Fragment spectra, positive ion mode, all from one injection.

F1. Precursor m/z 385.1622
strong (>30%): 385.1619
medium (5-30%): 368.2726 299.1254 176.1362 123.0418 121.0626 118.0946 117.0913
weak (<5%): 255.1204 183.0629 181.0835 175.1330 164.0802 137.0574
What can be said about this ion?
C20H26NaO6+; most likely C20H26O6 as [M+Na]+. No structure assigned. tR 6.3 min.
Annotated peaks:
  m/z 385.1619 C20H26NaO6+ precursor
  m/z 299.1254 C16H20NaO4+ (loss of C4H6O2)
  m/z 255.1204 C11H20NaO5+ (loss of C9H6O)
  m/z 183.0629 C7H12NaO4+
  m/z 181.0835 C8H14NaO3+
  m/z 175.1330 C9H19O3+
  m/z 137.0574 C6H10NaO2+
  m/z 123.0418 C5H8NaO2+
  m/z 121.0626 C6H10NaO+
  m/z 117.0913 C6H13O2+
Structure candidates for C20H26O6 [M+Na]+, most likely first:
  0.31 C=C(C)C(=O)OC1CC2(C)CCC(OC)(O2)C(C)=CC2OC(=O)C(=C)C21
  0.69 something else

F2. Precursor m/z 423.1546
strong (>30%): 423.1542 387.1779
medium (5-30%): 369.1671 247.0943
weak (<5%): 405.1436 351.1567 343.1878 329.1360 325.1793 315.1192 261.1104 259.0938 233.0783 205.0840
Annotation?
C20H29ClNaO6+; most likely C20H29ClO6 as [M+Na]+. No structure assigned. tR 6.2 min.
Annotated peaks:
  m/z 423.1542 C20H29ClNaO6+ precursor
  m/z 387.1779 C20H28NaO6+ (loss of HCl)
  m/z 247.0943 C12H16NaO4+ (loss of C8H13ClO2)
  m/z 233.0783 C11H14NaO4+ (loss of C9H15ClO2)
  m/z 205.0840 C10H14NaO3+

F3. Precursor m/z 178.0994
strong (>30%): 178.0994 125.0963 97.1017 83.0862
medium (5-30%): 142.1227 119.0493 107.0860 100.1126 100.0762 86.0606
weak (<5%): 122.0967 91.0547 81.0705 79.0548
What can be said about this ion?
Tentatively 8-chlorooctanamide, NC(=O)CCCCCCCCl (C8H16ClNO, [M+H]+). tR 6.6 min.
Annotated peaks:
  m/z 178.0994 C8H17ClNO+ precursor
  m/z 142.1227 C8H16NO+ (loss of HCl)
  m/z 100.1126 C6H14N+ (loss of C2H3ClO)
  m/z 100.0762 C5H10NO+ (loss of C3H7Cl)
  m/z 97.1017 C7H13+ (loss of CH4ClNO)
  m/z 86.0606 C4H8NO+ (loss of C4H9Cl)
  m/z 83.0862 C6H11+ (loss of C2H6ClNO)
  m/z 81.0705 C6H9+ (loss of C2H8ClNO)
  m/z 79.0548 C6H7+ (loss of C2H10ClNO)
Structure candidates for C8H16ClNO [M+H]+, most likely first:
  0.64 8-chlorooctanamide, NC(=O)CCCCCCCCl
  0.36 something else

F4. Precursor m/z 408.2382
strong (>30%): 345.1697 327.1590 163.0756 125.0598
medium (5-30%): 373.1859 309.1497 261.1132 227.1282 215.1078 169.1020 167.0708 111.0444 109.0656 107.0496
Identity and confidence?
Ion formula probably C22H34NO6+. tR 6.6 min.
Annotated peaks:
  m/z 345.1697 C20H25O5+ (loss of C2H9NO)
  m/z 327.1590 C20H23O4+ (loss of C2H11NO2)
  m/z 309.1497 C20H21O3+ (loss of C2H13NO3)
  m/z 261.1132 C15H17O4+ (loss of C7H17NO2)
  m/z 227.1282 C12H19O4+ (loss of C10H15NO2)
  m/z 215.1078 C14H15O2+ (loss of C8H19NO4)
  m/z 169.1020 C13H13+
  m/z 167.0708 C9H11O3+
  m/z 163.0756 C10H11O2+
  m/z 125.0598 C7H9O2+
  m/z 111.0444 C6H7O2+
  m/z 109.0656 C7H9O+
  m/z 107.0496 C7H7O+

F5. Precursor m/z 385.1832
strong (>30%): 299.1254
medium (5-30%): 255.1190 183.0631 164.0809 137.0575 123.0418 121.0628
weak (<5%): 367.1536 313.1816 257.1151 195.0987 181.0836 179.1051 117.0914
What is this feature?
Ranked ion formulas (unconfirmed): C17H30NaO8+ 0.31. tR 6.4 min.

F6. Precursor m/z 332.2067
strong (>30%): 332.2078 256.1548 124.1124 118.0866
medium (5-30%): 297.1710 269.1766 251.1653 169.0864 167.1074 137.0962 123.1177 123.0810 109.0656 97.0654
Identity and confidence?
C16H30NO6+; most likely C16H29NO6 as [M+H]+. No structure assigned. tR 6.1 min.
Annotated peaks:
  m/z 332.2078 C16H30NO6+ precursor
  m/z 297.1710 C16H25O5+ (loss of H2O + NH3)
  m/z 256.1548 C13H22NO4+ (loss of C3H8O2)
  m/z 251.1653 C15H23O3+ (loss of CH7NO3)
  m/z 169.0864 C9H13O3+ (loss of C7H17NO3)
  m/z 167.1074 C10H15O2+ (loss of C6H15NO4)
  m/z 137.0962 C9H13O+ (loss of C7H17NO5)
  m/z 124.1124 C8H14N+
  m/z 123.1177 C9H15+
  m/z 123.0810 C8H11O+
  m/z 118.0866 C5H12NO2+
  m/z 109.0656 C7H9O+
  m/z 97.0654 C6H9O+

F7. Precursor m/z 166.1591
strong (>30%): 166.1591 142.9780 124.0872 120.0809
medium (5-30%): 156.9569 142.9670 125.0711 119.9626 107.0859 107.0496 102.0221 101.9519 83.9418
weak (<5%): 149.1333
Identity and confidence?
The ion is C11H20N+. This ion alone may not settle the call. Much of the strong signal is not assigned to this ion. tR 6.7 min.

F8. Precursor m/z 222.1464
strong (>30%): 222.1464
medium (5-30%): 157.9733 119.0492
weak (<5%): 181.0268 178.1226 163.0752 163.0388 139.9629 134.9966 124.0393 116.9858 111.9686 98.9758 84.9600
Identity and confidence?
The ion is C11H21NNaO2+. This ion alone may not settle the call. tR 6.3 min.

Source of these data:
Source: Pseudo-nitzschia multiseries
Mass spectrometer: Q Exactive
Method: Q Exactive, positive mode, top5 DDA
Material: cell extract
Extract: 20% methanol
Data set: Pseudonitzschia Cell Extracts 191228
Accession: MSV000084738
